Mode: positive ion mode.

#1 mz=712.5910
263.2381[4] C18H31O+
367.3216[29] C23H43O3+
379.2846[40] C23H39O4+
381.3020[34] C23H41O4+
385.2759[8] C25H37O3+
407.3209[4]
439.3451[9]
551.5040[4] C35H67O4+
601.5228[26]
602.5914[11]
653.5522[4]
661.5408[5]
671.5637[39] C43H75O5+ (loss of C2H3N)
677.5513[4] C45H73O4+ (loss of H2O + NH3)
678.5717[100]
678.6495[18]
695.5618[6] C45H75O5+ (loss of NH3)
712.5915[48] C45H78NO5+ (precursor)
Identity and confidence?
Ion formula probably C45H78NO5+. Class: Glycerolipids. A better scan would help confirm this. Confidence 0.88. Retention time: 481 s.

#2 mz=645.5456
189.1638[1]
203.1792[3] C15H23+
259.2425[1]
269.2270[6] C20H29+
287.2381[17] C20H31O+
341.3063[22] C21H41O3+
361.2752[5] C23H37O3+
627.5371[6] C41H71O4+ (loss of H2O)
643.5317[40]
645.5469[100] C41H73O5+ (precursor)
Which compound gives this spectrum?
Ion formula probably C41H73O5+. Class: Glycerolipids. Confidence 0.79. Retention time: 482 s.

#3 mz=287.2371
131.0837[9]
133.1003[7]
143.0838[10]
145.1012[7] C11H13+
147.1144[7]
157.1003[8]
161.1324[11] C12H17+
171.1152[14]
173.1320[7] C13H17+
175.1463[8]
185.1304[9]
187.1458[12]
189.1633[10] C14H21+ (loss of C6H10O)
199.1444[8]
201.1637[12] C15H21+ (loss of C5H10O)
203.1792[66] C15H23+ (loss of C5H8O)
269.2267[52] C20H29+ (loss of H2O)
287.2377[100] C20H31O+ (precursor)
Which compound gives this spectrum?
A weak lead: FA 20:4, C20H32O2, [M+H-H2O]+. A better scan would help confirm this. Confidence 0.51. Retention time: 482 s.

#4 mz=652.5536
263.2372[5] C18H31O+
339.2898[2] C21H39O3+
353.2698[5] C21H37O4+
355.2859[29] C21H39O4+
379.2858[41] C23H39O4+
381.3010[13] C23H41O4+
387.2914[3]
407.3156[8] C25H43O4+
547.4741[11] C35H63O4+
575.5055[25] C37H67O4+ (loss of C2H7NO2)
603.5351[4]
635.5269[2] C39H71O6+ (loss of NH3)
644.5333[36]
652.5539[100] C39H74NO6+ (precursor)
Annotation?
Ion formula probably C39H74NO6+. Retention time: 478 s.

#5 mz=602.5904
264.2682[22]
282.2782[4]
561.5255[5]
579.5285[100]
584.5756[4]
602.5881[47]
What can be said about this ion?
Ion formula probably C40H76NO2+. A better scan would help confirm this. Some main peaks are unassigned, so the spectrum may be mixed. Retention time: 480 s.

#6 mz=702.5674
261.2205[3] C18H29O+
263.2368[2] C18H31O+
313.2745[16] C19H37O3+
337.2743[6] C21H37O3+
339.2889[16] C21H39O3+
353.3051[5] C22H41O3+
381.3012[2] C23H41O4+
405.3014[10] C25H41O4+
407.3157[18] C25H43O4+
409.3359[2]
577.5205[27] C37H69O4+
597.4855[13] C39H65O4+
615.5366[18] C40H71O4+ (loss of C3H5NO2)
617.5095[17]
633.5386[3]
650.5240[41]
685.5443[10] C43H73O6+ (loss of NH3)
702.5677[100] C43H76NO6+ (precursor)
Which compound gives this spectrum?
Ion formula probably C43H76NO6+. Confidence 0.60. Retention time: 476 s.

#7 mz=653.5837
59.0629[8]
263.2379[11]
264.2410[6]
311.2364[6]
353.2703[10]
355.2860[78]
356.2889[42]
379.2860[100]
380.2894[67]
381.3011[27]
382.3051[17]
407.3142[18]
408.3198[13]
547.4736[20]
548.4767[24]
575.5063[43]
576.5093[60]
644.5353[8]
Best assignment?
Composition C39H77N2O5+; not identified further. This ion alone may not settle the call. Retention time: 478 s.

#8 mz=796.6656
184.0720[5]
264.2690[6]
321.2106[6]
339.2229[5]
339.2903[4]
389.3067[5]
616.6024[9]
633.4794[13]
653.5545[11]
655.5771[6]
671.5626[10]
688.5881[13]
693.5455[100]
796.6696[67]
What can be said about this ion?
Ion formula probably C47H90NO8+. A better scan would help confirm this. Some main peaks are unassigned, so the spectrum may be mixed. Retention time: 479 s.

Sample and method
Species: Rattus norvegicus
Preparation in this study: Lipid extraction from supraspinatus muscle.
Run details: setting: right shoulder; material: supraspinatus muscle; health: rotator cuff tear; time: 30 days after surgery
Study: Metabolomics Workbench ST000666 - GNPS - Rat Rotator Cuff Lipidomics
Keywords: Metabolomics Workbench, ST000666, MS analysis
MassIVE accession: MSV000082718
